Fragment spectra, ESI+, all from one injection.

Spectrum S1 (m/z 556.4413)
101.0587[16],
104.1066[39],
104.1390[8],
107.0844[9],
109.1006[30] (C8H13+),
112.0791[9],
118.0909[8],
123.1156[12],
133.0866[100] (C6H13O3+),
135.1151[9],
177.1077[19],
177.1524[9],
283.2635[30] (C18H35O2+),
311.2946[11]
Assignment: Best ion formula, uncertain: C28H62NO9+. A better scan would help confirm this. tR 36.5 min.

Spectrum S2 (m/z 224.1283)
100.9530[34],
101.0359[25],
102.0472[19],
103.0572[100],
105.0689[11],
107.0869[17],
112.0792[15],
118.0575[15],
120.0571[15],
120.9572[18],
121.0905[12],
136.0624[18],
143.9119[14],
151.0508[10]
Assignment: Best ion formula, uncertain: C12H18NO3+. Much of the strong signal is not assigned to this ion. tR 38.1 min.

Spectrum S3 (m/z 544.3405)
104.1072[100] (C5H14NO+),
105.0699[3],
105.1097[4],
106.0508[3],
119.0862[3],
121.1007[2],
124.9994[13] (C2H6O4P+),
146.9812[16],
166.0622[5] (C5H13NO3P+),
184.0733[90] (C5H15NO4P+),
185.0754[4],
341.3034[9],
487.2767[10],
488.2814[2]
Assignment: Likely the lipid LPC 20:4 (C28H50NO7P, [M+H]+). tR 36.4 min.

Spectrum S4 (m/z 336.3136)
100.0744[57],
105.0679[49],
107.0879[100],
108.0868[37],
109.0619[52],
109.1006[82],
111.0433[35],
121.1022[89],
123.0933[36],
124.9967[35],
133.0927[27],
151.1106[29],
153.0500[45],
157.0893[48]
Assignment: No formula scored well. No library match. tR 36.7 min.

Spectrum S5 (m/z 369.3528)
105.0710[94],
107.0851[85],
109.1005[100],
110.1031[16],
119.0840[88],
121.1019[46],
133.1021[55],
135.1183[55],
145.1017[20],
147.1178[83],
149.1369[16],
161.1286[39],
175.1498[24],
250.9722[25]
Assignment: Low-mass fragments fit 161.1286 C7H17N2O2+, 145.1017 C11H13+. No formula scored well. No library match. tR 36.5 min.

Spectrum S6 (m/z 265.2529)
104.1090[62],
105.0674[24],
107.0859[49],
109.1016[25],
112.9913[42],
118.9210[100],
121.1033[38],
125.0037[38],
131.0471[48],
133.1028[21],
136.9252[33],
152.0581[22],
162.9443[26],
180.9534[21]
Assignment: Best ion formula, uncertain: C18H33O+. This ion alone may not settle the call. Much of the strong signal is not assigned to this ion. tR 36.9 min.

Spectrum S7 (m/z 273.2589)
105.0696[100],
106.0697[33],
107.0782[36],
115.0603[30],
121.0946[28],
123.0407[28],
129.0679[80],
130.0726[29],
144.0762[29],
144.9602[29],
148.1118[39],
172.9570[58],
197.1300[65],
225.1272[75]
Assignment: Low-mass fragments fit 105.0696 C8H9+. No formula scored well. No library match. tR 36.7 min.

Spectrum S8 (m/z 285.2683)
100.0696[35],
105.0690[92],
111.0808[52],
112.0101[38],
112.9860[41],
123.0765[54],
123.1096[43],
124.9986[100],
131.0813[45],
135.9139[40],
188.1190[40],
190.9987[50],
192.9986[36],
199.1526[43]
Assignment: No formula scored well. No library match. tR 36.7 min.

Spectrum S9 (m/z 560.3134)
102.9829[11] (C4H2KN+•),
104.1066[100] (C5H14NO+),
105.1085[11],
107.0848[5] (C8H11+),
120.9972[15],
131.0844[3],
146.9794[5],
180.0633[3],
184.0779[7],
207.1119[3],
281.2916[14],
282.2742[3],
321.2088[3],
503.2897[3]
Assignment: Tentatively the lipid LPC 18:1 (C26H52NO7P, [M+K]+). A better scan would help confirm this. tR 37.4 min.

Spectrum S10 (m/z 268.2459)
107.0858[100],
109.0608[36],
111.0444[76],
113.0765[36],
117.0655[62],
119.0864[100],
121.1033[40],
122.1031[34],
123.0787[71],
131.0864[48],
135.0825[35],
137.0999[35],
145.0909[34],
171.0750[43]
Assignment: No formula scored well. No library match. tR 36.5 min.

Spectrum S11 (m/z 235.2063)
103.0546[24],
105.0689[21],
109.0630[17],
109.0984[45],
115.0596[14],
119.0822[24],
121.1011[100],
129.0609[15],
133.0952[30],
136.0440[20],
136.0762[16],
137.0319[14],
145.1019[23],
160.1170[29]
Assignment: Best ion formula, uncertain: C16H27O+. A better scan would help confirm this. Much of the strong signal is not assigned to this ion. tR 37.0 min.

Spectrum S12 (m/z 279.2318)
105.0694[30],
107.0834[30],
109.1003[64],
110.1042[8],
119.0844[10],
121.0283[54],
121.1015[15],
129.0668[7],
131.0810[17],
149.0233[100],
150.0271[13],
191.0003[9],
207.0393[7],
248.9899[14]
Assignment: Best ion formula, uncertain: C18H31O2+. Much of the strong signal is not assigned to this ion. tR 36.8 min.

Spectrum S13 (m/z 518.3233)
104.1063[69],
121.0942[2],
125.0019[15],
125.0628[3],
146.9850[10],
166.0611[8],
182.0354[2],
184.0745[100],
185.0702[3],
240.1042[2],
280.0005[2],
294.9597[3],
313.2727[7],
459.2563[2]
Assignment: Ion formula C24H50NNaO7P+; adduct and structure open. This ion alone may not settle the call. tR 38.0 min.

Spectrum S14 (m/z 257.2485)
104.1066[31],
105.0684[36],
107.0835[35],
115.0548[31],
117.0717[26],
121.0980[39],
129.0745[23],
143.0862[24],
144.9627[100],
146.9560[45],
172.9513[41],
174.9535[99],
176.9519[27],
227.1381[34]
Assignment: No formula scored well. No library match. tR 36.3 min.

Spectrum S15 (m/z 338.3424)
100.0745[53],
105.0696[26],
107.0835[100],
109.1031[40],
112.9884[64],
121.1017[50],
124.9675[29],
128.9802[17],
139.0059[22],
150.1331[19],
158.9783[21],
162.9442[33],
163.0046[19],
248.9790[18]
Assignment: Low-mass fragments fit 121.1017 C9H13+, 105.0696 C8H9+. No formula scored well. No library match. tR 36.9 min.

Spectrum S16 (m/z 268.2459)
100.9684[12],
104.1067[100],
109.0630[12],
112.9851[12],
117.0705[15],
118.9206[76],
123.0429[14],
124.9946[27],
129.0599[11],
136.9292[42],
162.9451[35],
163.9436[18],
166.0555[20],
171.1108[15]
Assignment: No formula scored well. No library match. tR 37.0 min.

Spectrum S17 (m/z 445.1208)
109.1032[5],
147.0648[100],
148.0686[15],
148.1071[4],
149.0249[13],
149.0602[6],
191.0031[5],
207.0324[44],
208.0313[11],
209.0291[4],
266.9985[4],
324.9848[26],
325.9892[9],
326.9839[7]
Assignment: Reads as siloxane background ion. tR 36.8 min.

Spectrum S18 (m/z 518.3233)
104.1072[96] (C5H14NO+),
105.1095[2],
125.0000[18] (C2H6O4P+),
146.9819[8],
163.0162[1],
166.0626[4] (C5H13NO3P+),
184.0731[100] (C5H15NO4P+),
184.1937[3],
313.2724[4],
339.2858[1],
459.2489[4]
Assignment: Ion C26H49NO7P+, likely [M+H]+ of C26H48NO7P; structure open. Class: Glycerophospholipids. tR 37.5 min.

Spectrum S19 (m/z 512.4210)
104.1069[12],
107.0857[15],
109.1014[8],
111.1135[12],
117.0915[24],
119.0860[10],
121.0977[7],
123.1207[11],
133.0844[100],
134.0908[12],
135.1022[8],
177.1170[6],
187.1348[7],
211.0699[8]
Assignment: Low-mass fragments fit 119.0860 C9H11+, 117.0915 C6H13O2+, 109.1014 C8H13+, 107.0857 C8H11+, 104.1069 C5H14NO+. Formula candidates: C32H54N3O2+ 0.23. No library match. tR 36.5 min.

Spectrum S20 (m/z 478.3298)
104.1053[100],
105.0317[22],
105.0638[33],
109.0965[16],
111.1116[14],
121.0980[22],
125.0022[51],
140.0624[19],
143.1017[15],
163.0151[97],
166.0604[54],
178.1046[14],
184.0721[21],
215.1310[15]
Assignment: Best ion formula, uncertain: C24H49NO6P+. tR 37.5 min.

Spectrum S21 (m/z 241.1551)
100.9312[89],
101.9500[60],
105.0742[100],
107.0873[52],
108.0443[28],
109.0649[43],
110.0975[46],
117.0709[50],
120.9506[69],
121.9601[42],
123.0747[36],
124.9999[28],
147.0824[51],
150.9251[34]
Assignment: Best ion formula, uncertain: C12H21N2O3+. A better scan would help confirm this. Much of the strong signal is not assigned to this ion. tR 38.0 min.

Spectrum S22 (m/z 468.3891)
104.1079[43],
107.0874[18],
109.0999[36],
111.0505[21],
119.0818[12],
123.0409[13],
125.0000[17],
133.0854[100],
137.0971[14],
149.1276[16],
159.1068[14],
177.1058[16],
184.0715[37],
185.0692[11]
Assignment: Low-mass fragments fit 119.0818 C4H11N2O2+. No formula scored well. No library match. tR 36.6 min.

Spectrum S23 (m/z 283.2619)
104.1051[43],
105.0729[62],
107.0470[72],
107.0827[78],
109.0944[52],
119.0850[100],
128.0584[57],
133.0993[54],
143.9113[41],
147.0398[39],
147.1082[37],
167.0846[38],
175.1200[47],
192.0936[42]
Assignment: No formula scored well. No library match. tR 37.3 min.

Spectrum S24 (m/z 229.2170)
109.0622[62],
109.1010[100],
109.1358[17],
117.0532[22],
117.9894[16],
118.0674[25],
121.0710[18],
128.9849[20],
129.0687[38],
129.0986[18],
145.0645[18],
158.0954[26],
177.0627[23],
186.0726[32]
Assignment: No formula scored well. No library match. tR 37.3 min.

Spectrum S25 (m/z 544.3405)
104.1072[100] (C5H14NO+),
105.0720[3],
105.1092[8],
107.0891[3],
109.0996[3],
125.0009[11] (C2H6O4P+),
146.9812[36],
151.1489[3],
184.0735[41] (C5H15NO4P+),
339.2891[9] (C21H39O3+),
341.3057[4] (C21H41O3+),
485.2635[16],
486.2642[3],
487.2797[4]
Assignment: Tentatively the lipid LPC 20:4 (C28H50NO7P, [M+H]+). tR 37.6 min.

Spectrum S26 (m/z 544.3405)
104.1070[100] (C5H14NO+),
105.1078[8],
109.1025[3],
117.0797[2],
121.0961[3],
123.1132[3],
124.9993[14] (C2H6O4P+),
129.0594[4],
146.9795[28],
184.0724[54] (C9H12O4+•),
185.0800[3],
339.2896[6] (C21H39O3+),
485.2596[6],
487.2735[4]
Assignment: Tentatively the lipid LPC 20:4 (C28H50NO7P, [M+H]+). tR 37.2 min.

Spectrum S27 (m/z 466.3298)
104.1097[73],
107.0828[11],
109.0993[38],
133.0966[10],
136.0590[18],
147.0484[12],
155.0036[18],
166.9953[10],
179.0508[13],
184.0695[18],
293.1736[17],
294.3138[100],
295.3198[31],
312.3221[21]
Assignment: Best ion formula, uncertain: C23H49NO6P+. tR 37.7 min.

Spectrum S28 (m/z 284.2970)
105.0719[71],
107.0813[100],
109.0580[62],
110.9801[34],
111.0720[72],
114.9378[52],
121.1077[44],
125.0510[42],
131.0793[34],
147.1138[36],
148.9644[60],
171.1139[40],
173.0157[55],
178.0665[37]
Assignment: No formula scored well. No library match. tR 37.7 min.

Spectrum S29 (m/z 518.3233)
104.1072[64] (C5H14NO+),
105.1101[3],
109.1028[5],
123.1178[2],
125.0000[20] (C2H6O4P+),
146.9815[24],
147.0616[2],
163.0160[2],
166.0612[5],
184.0733[100] (C5H15NO4P+),
184.1941[3],
185.0779[4],
313.2726[10],
314.2760[2]
Assignment: Ion C26H49NO7P+, likely [M+H]+ of C26H48NO7P; structure open. Class: Glycerophospholipids. A better scan would help confirm this. tR 36.6 min.

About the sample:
Listed for the study as a whole: rat, mouse
MS platform: 6530 QTOF/MS
Preparation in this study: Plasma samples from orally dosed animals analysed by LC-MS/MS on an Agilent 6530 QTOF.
Material: plasma
Time: 4 h
Project: sildenafil oral dosing in vivo data at rat, mouse
